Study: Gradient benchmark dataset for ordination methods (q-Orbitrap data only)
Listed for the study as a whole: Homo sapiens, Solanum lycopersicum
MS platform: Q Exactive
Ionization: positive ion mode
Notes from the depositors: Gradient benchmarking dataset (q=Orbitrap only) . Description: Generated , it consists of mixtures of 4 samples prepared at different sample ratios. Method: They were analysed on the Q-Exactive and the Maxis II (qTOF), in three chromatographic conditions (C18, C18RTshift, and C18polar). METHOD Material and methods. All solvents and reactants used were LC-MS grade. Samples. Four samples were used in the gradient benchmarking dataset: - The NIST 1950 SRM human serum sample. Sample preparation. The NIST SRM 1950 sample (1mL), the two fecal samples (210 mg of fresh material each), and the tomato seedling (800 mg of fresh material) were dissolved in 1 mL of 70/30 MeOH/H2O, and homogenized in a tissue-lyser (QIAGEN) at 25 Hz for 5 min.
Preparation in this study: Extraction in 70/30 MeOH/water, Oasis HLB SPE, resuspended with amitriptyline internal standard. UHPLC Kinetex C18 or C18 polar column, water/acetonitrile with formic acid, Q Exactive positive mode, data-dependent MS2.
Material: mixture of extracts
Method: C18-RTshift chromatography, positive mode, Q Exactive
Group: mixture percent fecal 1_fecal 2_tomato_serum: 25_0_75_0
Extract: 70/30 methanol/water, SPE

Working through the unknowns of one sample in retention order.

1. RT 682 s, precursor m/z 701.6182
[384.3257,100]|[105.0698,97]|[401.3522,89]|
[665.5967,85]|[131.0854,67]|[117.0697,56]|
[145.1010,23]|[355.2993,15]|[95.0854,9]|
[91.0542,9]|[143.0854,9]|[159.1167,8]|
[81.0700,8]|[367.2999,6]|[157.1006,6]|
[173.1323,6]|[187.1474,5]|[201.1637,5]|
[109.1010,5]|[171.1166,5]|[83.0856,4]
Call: Ion formula probably C44H81N2O4+.
Ranked candidates for C44H80N2O4 [M+H]+: CCCCCCC(O)CCCCCCCCCCC(=O)NCc1cccc(CNC(=O)CCCCCCCCCCC(O)CCCCCC)c1 0.48 | not listed 0.52
Annotated peaks: m/z 665.5967 C44H77N2O2+ loss of 2 H2O | m/z 401.3522 C26H45N2O+ | m/z 384.3257 C26H42NO+ | m/z 367.2999 C26H39O+ | m/z 355.2993 C25H39O+ | m/z 201.1637 C15H21+ | m/z 187.1474 C14H19+ | m/z 173.1323 C13H17+ | m/z 171.1166 C13H15+ | m/z 159.1167 C12H15+ | m/z 157.1006 C12H13+ | m/z 145.1010 C11H13+ | m/z 143.0854 C11H11+ | m/z 131.0854 C10H11+ | m/z 117.0697 C9H9+ | m/z 109.1010 C8H13+ | m/z 105.0698 C8H9+ | m/z 95.0854 C7H11+ | m/z 91.0542 C7H7+ | m/z 83.0856 C6H11+ | m/z 81.0700 C6H9+

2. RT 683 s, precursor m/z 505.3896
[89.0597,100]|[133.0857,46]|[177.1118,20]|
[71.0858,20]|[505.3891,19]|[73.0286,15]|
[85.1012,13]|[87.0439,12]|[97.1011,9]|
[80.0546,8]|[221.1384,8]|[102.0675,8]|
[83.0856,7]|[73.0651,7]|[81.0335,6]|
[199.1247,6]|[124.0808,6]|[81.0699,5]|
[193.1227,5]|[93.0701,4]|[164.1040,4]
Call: Small ions: 97.1011 C7H13+, 89.0597 C4H9O2+, 87.0439 C4H7O2+, 85.1012 C6H13+, 83.0856 C6H11+, 81.0335 C5H5O+, 73.0651 C4H9O+, 73.0286 C3H5O2+, 71.0858 C5H11+. Often a marker: 89.0597 (polyethylene glycol unit); isomers are possible.

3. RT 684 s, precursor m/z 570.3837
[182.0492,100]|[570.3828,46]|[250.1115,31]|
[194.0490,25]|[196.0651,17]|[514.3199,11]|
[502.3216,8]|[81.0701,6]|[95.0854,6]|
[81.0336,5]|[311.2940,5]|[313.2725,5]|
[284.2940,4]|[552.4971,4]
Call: Precursor loses C4H8 to 514.3199. Small ions: 95.0854 C7H11+, 81.0701 C6H9+, 81.0336 C5H5O+.

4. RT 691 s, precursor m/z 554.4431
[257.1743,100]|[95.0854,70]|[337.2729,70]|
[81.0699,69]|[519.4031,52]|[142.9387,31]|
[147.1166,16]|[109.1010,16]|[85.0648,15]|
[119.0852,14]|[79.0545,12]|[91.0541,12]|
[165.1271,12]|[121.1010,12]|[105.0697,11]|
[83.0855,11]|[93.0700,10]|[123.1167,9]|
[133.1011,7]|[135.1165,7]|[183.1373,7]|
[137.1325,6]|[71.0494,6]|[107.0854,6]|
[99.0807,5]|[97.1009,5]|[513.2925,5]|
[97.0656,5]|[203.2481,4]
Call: Ion formula probably C32H60NO6+.
Annotated peaks: m/z 519.4031 C32H55O5+ loss of H2O + NH3 | m/z 337.2729 C21H37O3+ | m/z 257.1743 C14H25O4+ | m/z 183.1373 C11H19O2+ | m/z 165.1271 C11H17O+ | m/z 137.1325 C10H17+ | m/z 119.0852 C9H11+ | m/z 109.1010 C8H13+ | m/z 107.0854 C8H11+ | m/z 105.0697 C8H9+ | m/z 99.0807 C6H11O+ | m/z 97.1009 C7H13+ | m/z 97.0656 C6H9O+ | m/z 95.0854 C7H11+ | m/z 93.0700 C7H9+ | m/z 91.0541 C7H7+ | m/z 85.0648 C5H9O+ | m/z 83.0855 C6H11+ | m/z 81.0699 C6H9+ | m/z 79.0545 C6H7+ | m/z 71.0494 C4H7O+

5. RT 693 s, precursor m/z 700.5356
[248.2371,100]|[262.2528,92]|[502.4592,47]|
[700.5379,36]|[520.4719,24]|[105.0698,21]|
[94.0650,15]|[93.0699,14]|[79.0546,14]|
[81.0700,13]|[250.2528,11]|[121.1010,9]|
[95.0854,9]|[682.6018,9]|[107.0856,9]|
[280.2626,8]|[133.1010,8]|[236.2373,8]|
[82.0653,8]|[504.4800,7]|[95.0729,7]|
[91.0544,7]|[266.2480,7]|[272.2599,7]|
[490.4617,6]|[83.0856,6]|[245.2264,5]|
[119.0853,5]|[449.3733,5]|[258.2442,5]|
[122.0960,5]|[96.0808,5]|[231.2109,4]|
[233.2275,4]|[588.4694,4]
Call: Likely the lipid HexCer 33:2;O3 (C39H73NO9, [M+H]+).
Annotated peaks: m/z 700.5379 C39H74NO9+ (precursor) | m/z 520.4719 C33H62NO3+ loss of C6H12O6 | m/z 490.4617 C32H60NO2+ | m/z 280.2626 C18H34NO+ | m/z 266.2480 C17H32NO+ | m/z 262.2528 C18H32N+ | m/z 250.2528 C17H32N+ | m/z 248.2371 C17H30N+ | m/z 245.2264 C18H29+ | m/z 236.2373 C16H30N+ | m/z 231.2109 C17H27+ | m/z 122.0960 C8H12N+ | m/z 119.0853 C9H11+ | m/z 107.0856 C8H11+ | m/z 105.0698 C8H9+ | m/z 96.0808 C6H10N+ | m/z 95.0854 C7H11+ | m/z 94.0650 C6H8N+ | m/z 93.0699 C7H9+ | m/z 91.0544 C7H7+ | m/z 83.0856 C6H11+ | m/z 82.0653 C5H8N+ | m/z 81.0700 C6H9+ | m/z 79.0546 C6H7+

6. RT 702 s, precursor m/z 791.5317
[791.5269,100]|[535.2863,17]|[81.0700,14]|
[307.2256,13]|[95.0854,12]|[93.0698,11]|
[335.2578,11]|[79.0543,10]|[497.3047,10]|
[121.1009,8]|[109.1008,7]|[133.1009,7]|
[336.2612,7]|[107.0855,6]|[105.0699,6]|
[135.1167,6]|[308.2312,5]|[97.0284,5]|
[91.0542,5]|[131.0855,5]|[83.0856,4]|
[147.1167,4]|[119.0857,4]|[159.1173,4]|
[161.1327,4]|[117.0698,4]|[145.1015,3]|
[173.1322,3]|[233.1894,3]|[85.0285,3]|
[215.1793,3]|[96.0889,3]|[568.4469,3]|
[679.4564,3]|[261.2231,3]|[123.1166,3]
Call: Ion formula probably C45H75O11+. This scan alone may not settle the call.
Ranked candidates for C45H74O11 [M+H]+: oligomycin A, CCC1C=CC=CCC(C)C(O)C(C)(O)C(=O)C(C)C(O)C(C)C(=O)C(C)C(O)C(C)C=CC(=O)OC2C(C)C(CC1)OC1(CCC(C)C(CC(C)O)O1)C2C 0.20 | CCC1C=CC=CCC(C)C(O)C(C)(O)C(=O)C(C)C(O)C(C)C(=O)C(C)C(O)C(C)C=CC(=O)OC2C(C)C(CC1)OC1(CCCC(CC(C)O)O1)C2CC 0.03 | 21-hydroxy oligomycin C, CCC1C=CC=CCC(C)C(O)C(C)C(=O)C(C)C(O)C(C)C(=O)C(C)C(O)C(C)C=CC(=O)OC2C(C)C(CC1O)OC1(CCC(C)C(CC(C)O)O1)C2C 0.03 | not listed 0.74
Annotated peaks: m/z 791.5269 C45H75O11+ (precursor) | m/z 679.4564 C42H63O7+ loss of C3H12O4 | m/z 568.4469 C37H60O4+• | m/z 335.2578 C21H35O3+ | m/z 307.2256 C19H31O3+ | m/z 233.1894 C16H25O+ | m/z 215.1793 C16H23+ | m/z 173.1322 C13H17+ | m/z 161.1327 C12H17+ | m/z 159.1173 C12H15+ | m/z 145.1015 C11H13+ | m/z 131.0855 C10H11+ | m/z 119.0857 C9H11+ | m/z 117.0698 C9H9+ | m/z 109.1008 C8H13+ | m/z 107.0855 C8H11+ | m/z 105.0699 C8H9+ | m/z 97.0284 C5H5O2+ | m/z 95.0854 C7H11+ | m/z 93.0698 C7H9+ | m/z 91.0542 C7H7+ | m/z 85.0285 C4H5O2+ | m/z 83.0856 C6H11+ | m/z 81.0700 C6H9+ | m/z 79.0543 C6H7+

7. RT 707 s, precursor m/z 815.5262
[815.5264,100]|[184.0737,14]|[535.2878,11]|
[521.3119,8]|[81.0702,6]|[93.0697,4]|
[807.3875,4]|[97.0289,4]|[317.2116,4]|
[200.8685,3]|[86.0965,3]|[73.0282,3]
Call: Small ions: 93.0697 C7H9+, 86.0965 C5H12N+, 81.0702 C6H9+, 73.0282 C3H5O2+.

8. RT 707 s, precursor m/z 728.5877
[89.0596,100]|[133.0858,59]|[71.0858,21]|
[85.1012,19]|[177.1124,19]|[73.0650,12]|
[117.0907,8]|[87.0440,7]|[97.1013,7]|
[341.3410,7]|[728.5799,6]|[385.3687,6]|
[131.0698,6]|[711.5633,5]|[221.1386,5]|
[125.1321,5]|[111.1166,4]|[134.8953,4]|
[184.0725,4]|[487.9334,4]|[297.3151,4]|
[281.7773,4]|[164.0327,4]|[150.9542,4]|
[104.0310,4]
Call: [M+NH4]+ of C38H78O11; a weak lead is CCCCCCCCCCCCCCCCCCOCCOCCOCCOCCOCCOCCOCCOCCOCCOCCO or something close to it.
Ranked candidates for C38H78O11 [M+NH4]+: CCCCCCCCCCCCCCCCCCOCCOCCOCCOCCOCCOCCOCCOCCOCCOCCO 0.51 | not listed 0.49
Annotated peaks: m/z 728.5799 C38H82NO11+ (precursor) | m/z 711.5633 C38H79O11+ loss of NH3 | m/z 341.3410 C22H45O2+ | m/z 297.3151 C20H41O+ | m/z 131.0698 C6H11O3+ | m/z 125.1321 C9H17+ | m/z 117.0907 C6H13O2+ | m/z 111.1166 C8H15+ | m/z 97.1013 C7H13+ | m/z 87.0440 C4H7O2+ | m/z 85.1012 C6H13+ | m/z 73.0650 C4H9O+ | m/z 71.0858 C5H11+

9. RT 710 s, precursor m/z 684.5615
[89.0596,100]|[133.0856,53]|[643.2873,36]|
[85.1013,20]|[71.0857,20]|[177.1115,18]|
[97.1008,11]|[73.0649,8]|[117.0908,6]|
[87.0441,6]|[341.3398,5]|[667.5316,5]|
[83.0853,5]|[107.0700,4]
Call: Likely CCCCCCCCCCCCCCCCCCOCCOCCOCCOCCOCCOCCOCCOCCOCCO or a close isomer (C36H74O10, [M+NH4]+).
Ranked candidates for C36H74O10 [M+NH4]+: CCCCCCCCCCCCCCCCCCOCCOCCOCCOCCOCCOCCOCCOCCOCCO 0.71 | not listed 0.29
Annotated peaks: m/z 117.0908 C6H13O2+ | m/z 107.0700 C4H11O3+ | m/z 97.1008 C7H13+ | m/z 87.0441 C4H7O2+ | m/z 85.1013 C6H13+ | m/z 83.0853 C6H11+ | m/z 73.0649 C4H9O+ | m/z 71.0857 C5H11+

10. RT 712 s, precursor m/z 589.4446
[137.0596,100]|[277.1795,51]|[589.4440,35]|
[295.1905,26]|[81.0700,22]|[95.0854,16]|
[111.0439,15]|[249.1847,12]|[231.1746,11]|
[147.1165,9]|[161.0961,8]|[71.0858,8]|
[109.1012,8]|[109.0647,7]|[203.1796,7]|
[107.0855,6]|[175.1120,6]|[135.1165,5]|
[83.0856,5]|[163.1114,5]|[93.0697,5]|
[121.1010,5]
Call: Small ions: 163.1114 C11H15O+, 137.0596 C8H9O2+, 111.0439 C6H7O2+, 109.1012 C8H13+, 109.0647 C7H9O+, 107.0855 C8H11+, 95.0854 C7H11+, 83.0856 C6H11+, 81.0700 C6H9+, 71.0858 C5H11+. Formula candidates: C36H61O6+, score 0.39.

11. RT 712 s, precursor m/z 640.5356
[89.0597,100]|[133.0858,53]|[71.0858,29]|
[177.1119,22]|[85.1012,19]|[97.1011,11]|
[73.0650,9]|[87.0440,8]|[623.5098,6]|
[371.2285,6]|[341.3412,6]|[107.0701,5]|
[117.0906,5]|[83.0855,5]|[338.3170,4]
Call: [M+NH4]+ of C34H70O9; a weak lead is CCCCCCCCCCCCCCCCCCOCCOCCOCCOCCOCCOCCOCCOCCO or something close to it. Likely class: Organooxygen compounds.
Ranked candidates for C34H70O9 [M+NH4]+: CCCCCCCCCCCCCCCCCCOCCOCCOCCOCCOCCOCCOCCOCCO 0.60 | not listed 0.40
Annotated peaks: m/z 623.5098 C34H71O9+ loss of NH3 | m/z 371.2285 C16H35O9+ | m/z 341.3412 C22H45O2+ | m/z 117.0906 C6H13O2+ | m/z 107.0701 C4H11O3+ | m/z 97.1011 C7H13+ | m/z 87.0440 C4H7O2+ | m/z 85.1012 C6H13+ | m/z 83.0855 C6H11+ | m/z 73.0650 C4H9O+ | m/z 71.0858 C5H11+

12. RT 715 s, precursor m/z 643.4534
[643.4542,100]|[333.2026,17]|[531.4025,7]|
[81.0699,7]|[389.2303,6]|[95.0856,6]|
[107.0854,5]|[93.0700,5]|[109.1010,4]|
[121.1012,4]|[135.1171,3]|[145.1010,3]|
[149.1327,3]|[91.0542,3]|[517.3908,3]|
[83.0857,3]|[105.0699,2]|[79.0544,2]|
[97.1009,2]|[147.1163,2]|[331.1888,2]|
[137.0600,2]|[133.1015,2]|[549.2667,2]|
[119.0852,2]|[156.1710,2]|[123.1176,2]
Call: Small ions: 149.1327 C11H17+, 145.1010 C11H13+, 137.0600 C8H9O2+, 119.0852 C9H11+, 109.1010 C8H13+, 107.0854 C8H11+, 105.0699 C8H9+, 97.1009 C7H13+, 95.0856 C7H11+, 93.0700 C7H9+, 91.0542 C7H7+, 83.0857 C6H11+, 81.0699 C6H9+, 79.0544 C6H7+. Often a marker: 91.0542 (benzyl or tropylium); isomers are possible.

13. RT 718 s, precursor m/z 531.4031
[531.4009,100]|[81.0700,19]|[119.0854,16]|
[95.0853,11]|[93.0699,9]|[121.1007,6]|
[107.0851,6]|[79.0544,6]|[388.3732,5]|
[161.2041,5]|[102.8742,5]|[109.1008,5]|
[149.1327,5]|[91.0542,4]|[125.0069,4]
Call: Ion formula probably C33H55O5+.
Annotated peaks: m/z 531.4009 C33H55O5+ (precursor) | m/z 149.1327 C11H17+ | m/z 119.0854 C9H11+ | m/z 109.1008 C8H13+ | m/z 107.0851 C8H11+ | m/z 95.0853 C7H11+ | m/z 93.0699 C7H9+ | m/z 91.0542 C7H7+ | m/z 81.0700 C6H9+ | m/z 79.0544 C6H7+

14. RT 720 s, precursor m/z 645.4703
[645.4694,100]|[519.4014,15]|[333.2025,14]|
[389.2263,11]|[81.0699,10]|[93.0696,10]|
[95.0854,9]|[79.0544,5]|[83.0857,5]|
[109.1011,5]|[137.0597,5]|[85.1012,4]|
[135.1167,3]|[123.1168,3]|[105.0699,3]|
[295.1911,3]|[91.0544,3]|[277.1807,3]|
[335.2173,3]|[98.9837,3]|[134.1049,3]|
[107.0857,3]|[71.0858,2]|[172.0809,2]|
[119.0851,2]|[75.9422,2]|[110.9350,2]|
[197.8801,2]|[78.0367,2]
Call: Ion formula probably C37H66NaO7+.
Ranked candidates for C37H66O7 [M+Na]+: Bullatacin, CCCCCCCCCCC(O)C1CCC(C2CCC(C(O)CCCCCCCCCCC(O)CC3=CC(C)OC3=O)O2)O1 0.21 | Squamocin, CCCCCCC(O)CCCC(O)C1CCC(C2CCC(C(O)CCCCCCCCCCCCC3=CC(C)OC3=O)O2)O1 0.04 | Bullatacinone, CCCCCCCCCCC(O)C1CCC(C2CCC(C(O)CCCCCCCCCCC3CC(CC(C)=O)C(=O)O3)O2)O1 0.03 | not listed 0.72
Annotated peaks: m/z 645.4694 C37H66NaO7+ (precursor) | m/z 519.4014 C30H56NaO5+ loss of C7H10O2 | m/z 333.2025 C18H30NaO4+ | m/z 295.1911 C17H27O4+ | m/z 137.0597 C8H9O2+ | m/z 119.0851 C9H11+ | m/z 109.1011 C8H13+ | m/z 107.0857 C8H11+ | m/z 105.0699 C8H9+ | m/z 95.0854 C7H11+ | m/z 93.0696 C7H9+ | m/z 91.0544 C7H7+ | m/z 85.1012 C6H13+ | m/z 83.0857 C6H11+ | m/z 81.0699 C6H9+ | m/z 79.0544 C6H7+ | m/z 71.0858 C5H11+

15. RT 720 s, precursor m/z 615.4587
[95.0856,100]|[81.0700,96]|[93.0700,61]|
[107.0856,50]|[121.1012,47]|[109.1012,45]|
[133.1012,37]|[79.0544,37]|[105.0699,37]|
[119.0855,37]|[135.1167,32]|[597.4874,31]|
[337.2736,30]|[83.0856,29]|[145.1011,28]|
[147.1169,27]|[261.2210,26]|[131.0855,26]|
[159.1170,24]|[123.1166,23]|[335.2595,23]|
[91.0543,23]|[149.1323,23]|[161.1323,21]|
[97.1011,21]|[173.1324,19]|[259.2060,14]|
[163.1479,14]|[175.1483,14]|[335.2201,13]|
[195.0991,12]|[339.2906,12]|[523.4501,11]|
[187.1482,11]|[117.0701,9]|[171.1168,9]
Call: Ion formula probably C36H64NaO6+. This scan alone may not settle the call.
Annotated peaks: m/z 523.4501 C36H59O2+ loss of H5NaO4 | m/z 337.2736 C21H37O3+ | m/z 335.2201 C18H32NaO4+ | m/z 261.2210 C18H29O+ | m/z 259.2060 C18H27O+ | m/z 195.0991 C9H16NaO3+ | m/z 187.1482 C14H19+ | m/z 175.1483 C13H19+ | m/z 173.1324 C13H17+ | m/z 171.1168 C13H15+ | m/z 163.1479 C12H19+ | m/z 161.1323 C12H17+ | m/z 159.1170 C12H15+ | m/z 149.1323 C11H17+ | m/z 145.1011 C11H13+ | m/z 131.0855 C10H11+ | m/z 119.0855 C9H11+ | m/z 117.0701 C9H9+ | m/z 109.1012 C8H13+ | m/z 107.0856 C8H11+ | m/z 105.0699 C8H9+ | m/z 97.1011 C7H13+ | m/z 95.0856 C7H11+ | m/z 93.0700 C7H9+ | m/z 91.0543 C7H7+ | m/z 83.0856 C6H11+ | m/z 81.0700 C6H9+ | m/z 79.0544 C6H7+

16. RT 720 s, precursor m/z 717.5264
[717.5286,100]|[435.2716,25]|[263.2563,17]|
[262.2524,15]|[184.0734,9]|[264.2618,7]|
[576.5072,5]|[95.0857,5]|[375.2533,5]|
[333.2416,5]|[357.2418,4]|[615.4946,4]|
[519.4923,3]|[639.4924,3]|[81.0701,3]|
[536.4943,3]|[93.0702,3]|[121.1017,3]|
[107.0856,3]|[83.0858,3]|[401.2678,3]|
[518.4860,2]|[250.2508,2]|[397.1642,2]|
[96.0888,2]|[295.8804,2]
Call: Precursor loses C2H8NO4P to 576.5072. Small ions: 107.0856 C8H11+, 95.0857 C7H11+, 93.0702 C7H9+, 83.0858 C6H11+, 81.0701 C6H9+.
